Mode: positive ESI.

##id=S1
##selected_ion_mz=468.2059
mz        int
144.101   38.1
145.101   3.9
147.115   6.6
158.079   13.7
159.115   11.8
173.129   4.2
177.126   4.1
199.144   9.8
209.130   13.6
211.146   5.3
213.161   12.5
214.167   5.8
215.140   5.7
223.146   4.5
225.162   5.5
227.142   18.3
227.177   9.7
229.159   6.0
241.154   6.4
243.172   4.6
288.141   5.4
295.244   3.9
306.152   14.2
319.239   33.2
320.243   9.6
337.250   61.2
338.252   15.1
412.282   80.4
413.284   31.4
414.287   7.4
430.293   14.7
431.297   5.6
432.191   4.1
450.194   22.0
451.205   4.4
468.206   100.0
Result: Neutral losses: H2O to 450.194, C6H10O5 to 306.152, C12H20O10 to 144.101. It comes off at 4.1 min.

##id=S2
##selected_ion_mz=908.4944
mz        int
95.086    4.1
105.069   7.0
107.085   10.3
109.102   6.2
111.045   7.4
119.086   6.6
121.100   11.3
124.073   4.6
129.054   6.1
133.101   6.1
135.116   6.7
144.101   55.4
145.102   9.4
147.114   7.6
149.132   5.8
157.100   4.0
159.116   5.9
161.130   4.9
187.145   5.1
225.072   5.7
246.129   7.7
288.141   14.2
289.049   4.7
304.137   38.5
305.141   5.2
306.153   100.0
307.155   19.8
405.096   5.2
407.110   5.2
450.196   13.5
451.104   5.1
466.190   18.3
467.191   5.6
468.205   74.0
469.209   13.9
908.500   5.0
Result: Fragments with one fitting formula: 119.086 C9H11+, 109.102 C8H13+, 107.085 C8H11+. It comes off at 4.0 min.

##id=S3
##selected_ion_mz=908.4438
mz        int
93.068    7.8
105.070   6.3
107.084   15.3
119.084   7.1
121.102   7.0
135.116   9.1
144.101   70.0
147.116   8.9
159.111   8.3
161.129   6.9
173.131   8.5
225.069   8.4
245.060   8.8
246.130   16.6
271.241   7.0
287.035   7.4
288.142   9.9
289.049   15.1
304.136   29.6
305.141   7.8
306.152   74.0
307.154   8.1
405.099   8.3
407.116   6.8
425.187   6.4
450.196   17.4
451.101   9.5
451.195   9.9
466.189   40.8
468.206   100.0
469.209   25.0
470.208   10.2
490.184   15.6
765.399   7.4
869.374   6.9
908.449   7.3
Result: Fragments with one fitting formula: 147.116 C11H15+, 121.102 C9H13+, 105.070 C8H9+. It comes off at 4.0 min.

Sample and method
Organism: Capsicum annuum
Mass spectrometer: maXis
Preparation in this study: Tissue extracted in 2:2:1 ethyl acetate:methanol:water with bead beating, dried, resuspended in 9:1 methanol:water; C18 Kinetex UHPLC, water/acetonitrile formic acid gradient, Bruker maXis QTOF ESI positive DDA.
Method: maXis QTOF, C18, positive mode
Material: stem
Data set: 3D Nightshade MaXis
